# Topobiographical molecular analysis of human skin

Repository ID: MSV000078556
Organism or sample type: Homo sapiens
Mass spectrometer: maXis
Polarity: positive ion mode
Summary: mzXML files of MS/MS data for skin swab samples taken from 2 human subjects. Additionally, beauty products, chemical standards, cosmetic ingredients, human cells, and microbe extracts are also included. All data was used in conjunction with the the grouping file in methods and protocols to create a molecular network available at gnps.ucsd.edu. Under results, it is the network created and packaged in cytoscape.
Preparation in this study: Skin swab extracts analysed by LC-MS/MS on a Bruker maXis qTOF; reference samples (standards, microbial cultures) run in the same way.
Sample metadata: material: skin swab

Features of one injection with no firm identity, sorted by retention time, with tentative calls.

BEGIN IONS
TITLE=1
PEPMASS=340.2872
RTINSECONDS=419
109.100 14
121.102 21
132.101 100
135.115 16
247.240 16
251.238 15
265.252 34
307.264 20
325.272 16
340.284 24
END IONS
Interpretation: C20H38NO3+; most likely C20H37NO3 as [M+H]+. No structure assigned.
Annotated peaks: m/z 340.284 C20H38NO3+ (precursor); m/z 265.252 C18H33O+; m/z 251.238 C17H31O+; m/z 247.240 C18H31+; m/z 135.115 C10H15+; m/z 132.101 C6H14NO2+; m/z 121.102 C9H13+; m/z 109.100 C8H13+

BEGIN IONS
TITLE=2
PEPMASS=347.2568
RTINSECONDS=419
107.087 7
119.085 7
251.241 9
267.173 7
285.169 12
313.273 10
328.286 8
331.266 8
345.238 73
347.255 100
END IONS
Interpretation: Tentative composition C20H36NaO3+. Another ion of the same compound would help confirm this.

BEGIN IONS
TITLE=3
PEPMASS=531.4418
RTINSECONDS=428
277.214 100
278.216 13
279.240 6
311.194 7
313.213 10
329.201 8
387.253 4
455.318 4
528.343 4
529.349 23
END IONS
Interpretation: Tentative composition C32H60NaO4+. Another ion of the same compound would help confirm this.

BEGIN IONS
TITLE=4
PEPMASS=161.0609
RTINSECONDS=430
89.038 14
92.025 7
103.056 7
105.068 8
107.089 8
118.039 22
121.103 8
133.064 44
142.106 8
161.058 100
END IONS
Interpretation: C10H9O2+; most likely C10H10O3 as [M+H-H2O]+. No structure assigned.
Annotated peaks: m/z 161.058 C10H9O2+ (precursor); m/z 133.064 C9H9O+; m/z 105.068 C8H9+; m/z 89.038 C7H5+
Ranked candidates for C10H10O3 [M+H-H2O]+: 0.10 3-Methoxycinnamic acid, COc1cccc(C=CC(=O)O)c1; 0.90 none of these

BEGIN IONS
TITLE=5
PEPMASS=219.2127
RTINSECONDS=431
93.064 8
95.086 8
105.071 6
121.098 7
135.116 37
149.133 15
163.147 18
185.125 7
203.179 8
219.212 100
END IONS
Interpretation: Tentative composition C16H27+.
Annotated peaks: m/z 219.212 C16H27+ (precursor); m/z 203.179 C15H23+; m/z 163.147 C12H19+; m/z 149.133 C11H17+; m/z 135.116 C10H15+; m/z 105.071 C8H9+; m/z 95.086 C7H11+

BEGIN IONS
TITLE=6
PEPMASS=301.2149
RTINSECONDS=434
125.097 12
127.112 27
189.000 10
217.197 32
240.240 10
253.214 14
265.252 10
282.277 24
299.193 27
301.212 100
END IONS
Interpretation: Tentative composition C18H30NaO2+. Another ion of the same compound would help confirm this.

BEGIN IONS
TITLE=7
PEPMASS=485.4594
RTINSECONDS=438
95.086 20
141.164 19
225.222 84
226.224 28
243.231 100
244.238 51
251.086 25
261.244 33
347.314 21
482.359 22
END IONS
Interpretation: Tentative composition C30H61O4+. This scan alone may not settle the call.
Annotated peaks: m/z 347.314 C20H43O4+; m/z 261.244 C15H33O3+; m/z 243.231 C15H31O2+; m/z 225.222 C15H29O+; m/z 141.164 C10H21+; m/z 95.086 C7H11+

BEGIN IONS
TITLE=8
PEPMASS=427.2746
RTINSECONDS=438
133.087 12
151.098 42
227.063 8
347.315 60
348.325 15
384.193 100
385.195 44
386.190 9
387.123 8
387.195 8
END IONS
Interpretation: Ion formula C20H43O7S+; adduct and structure open. This scan alone may not settle the call. Much of the strong signal is not assigned to this ion.

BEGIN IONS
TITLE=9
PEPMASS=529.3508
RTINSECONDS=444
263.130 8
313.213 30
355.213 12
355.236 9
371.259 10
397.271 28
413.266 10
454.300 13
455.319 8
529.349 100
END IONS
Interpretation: Tentative composition C24H53N2O8S+. Another ion of the same compound would help confirm this.
Annotated peaks: m/z 529.349 C24H53N2O8S+ (precursor); m/z 371.259 C21H39O3S+; m/z 355.213 C16H35O6S+; m/z 263.130 C12H23O4S+

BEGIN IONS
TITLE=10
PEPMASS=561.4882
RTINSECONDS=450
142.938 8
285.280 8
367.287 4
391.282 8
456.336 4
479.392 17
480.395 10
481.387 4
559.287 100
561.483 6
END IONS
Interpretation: Tentative composition C36H65O4+. Another ion of the same compound would help confirm this. Much of the strong signal is not assigned to this ion.

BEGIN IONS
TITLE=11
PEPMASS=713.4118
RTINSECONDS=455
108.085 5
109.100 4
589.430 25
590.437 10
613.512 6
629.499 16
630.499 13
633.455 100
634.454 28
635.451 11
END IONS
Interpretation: Tentatively CCCCCCCCCCCCCCOCCOCCOCCOCCOCCOCCOCCOCCOCCOS(=O)(=O)O or a related isomer (C32H66O13S, [M+Na]+).
Annotated peaks: m/z 633.455 C32H66NaO10+; m/z 589.430 C30H62NaO9+; m/z 109.100 C8H13+
Ranked candidates for C32H66O13S [M+Na]+: 0.61 CCCCCCCCCCCCCCOCCOCCOCCOCCOCCOCCOCCOCCOCCOS(=O)(=O)O; 0.39 none of these

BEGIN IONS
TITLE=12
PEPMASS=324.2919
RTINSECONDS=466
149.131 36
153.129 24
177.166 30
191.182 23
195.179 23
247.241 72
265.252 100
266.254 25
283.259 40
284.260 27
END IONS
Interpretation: Tentative composition C20H38NO2+.
Annotated peaks: m/z 284.260 C17H34NO2+; m/z 283.259 C18H35O2+; m/z 265.252 C18H33O+; m/z 247.241 C18H31+; m/z 149.131 C11H17+

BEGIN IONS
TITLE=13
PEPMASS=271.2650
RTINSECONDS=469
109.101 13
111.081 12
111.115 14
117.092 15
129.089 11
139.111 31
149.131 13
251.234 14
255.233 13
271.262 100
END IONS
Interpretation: Tentative composition C17H35O2+.
Annotated peaks: m/z 271.262 C17H35O2+ (precursor); m/z 255.233 C16H31O2+; m/z 149.131 C11H17+; m/z 139.111 C9H15O+; m/z 129.089 C7H13O2+; m/z 117.092 C6H13O2+; m/z 111.115 C8H15+; m/z 111.081 C7H11O+; m/z 109.101 C8H13+
Ranked candidates for C17H34O2 [M+H]+: 0.17 Methyl hexadecanoate, CCCCCCCCCCCCCCCC(=O)OC; 0.83 none of these

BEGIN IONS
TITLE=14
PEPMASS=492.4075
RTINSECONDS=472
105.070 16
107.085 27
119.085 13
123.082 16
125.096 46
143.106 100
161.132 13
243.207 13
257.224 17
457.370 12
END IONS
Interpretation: Tentative composition C30H54NO4+. This scan alone may not settle the call.
Annotated peaks: m/z 457.370 C30H49O3+; m/z 257.224 C19H29+; m/z 243.207 C18H27+; m/z 161.132 C12H17+; m/z 143.106 C8H15O2+; m/z 125.096 C8H13O+; m/z 119.085 C9H11+; m/z 107.085 C8H11+; m/z 105.070 C8H9+

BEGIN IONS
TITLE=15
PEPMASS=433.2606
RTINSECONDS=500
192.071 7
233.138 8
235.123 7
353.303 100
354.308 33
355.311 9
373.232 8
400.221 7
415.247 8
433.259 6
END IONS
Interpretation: Tentatively 2-(2-hexadecoxyethoxy)ethyl hydrogen sulfate, CCCCCCCCCCCCCCCCOCCOCCOS(=O)(=O)O or a related isomer (C20H42O6S, [M+Na]+).
Annotated peaks: m/z 433.259 C20H42NaO6S+ (precursor); m/z 415.247 C20H40NaO5S+; m/z 373.232 C18H38NaO4S+; m/z 353.303 C20H42NaO3+; m/z 233.138 C11H21O5+
Ranked candidates for C20H42O6S [M+Na]+: 0.51 2-(2-hexadecoxyethoxy)ethyl hydrogen sulfate, CCCCCCCCCCCCCCCCOCCOCCOS(=O)(=O)O; 0.49 none of these

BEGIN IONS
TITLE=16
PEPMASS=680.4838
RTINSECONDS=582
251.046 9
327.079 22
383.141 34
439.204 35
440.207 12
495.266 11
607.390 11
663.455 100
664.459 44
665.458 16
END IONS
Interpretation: Likely Tris(2,4-di-tert-butylphenyl)phosphate, CC(C)(C)c1ccc(OP(=O)(Oc2ccc(C(C)(C)C)cc2C(C)(C)C)Oc2ccc(C(C)(C)C)cc2C(C)(C)C)c(C(C)(C)C)c1 (C42H63O4P, [M+NH4]+).
Annotated peaks: m/z 663.455 C42H64O4P+; m/z 607.390 C38H56O4P+; m/z 495.266 C30H40O4P+; m/z 439.204 C26H32O4P+; m/z 383.141 C22H24O4P+
Ranked candidates for C42H63O4P [M+NH4]+: 0.81 Tris(2,4-di-tert-butylphenyl)phosphate, CC(C)(C)c1ccc(OP(=O)(Oc2ccc(C(C)(C)C)cc2C(C)(C)C)Oc2ccc(C(C)(C)C)cc2C(C)(C)C)c(C(C)(C)C)c1; 0.19 none of these
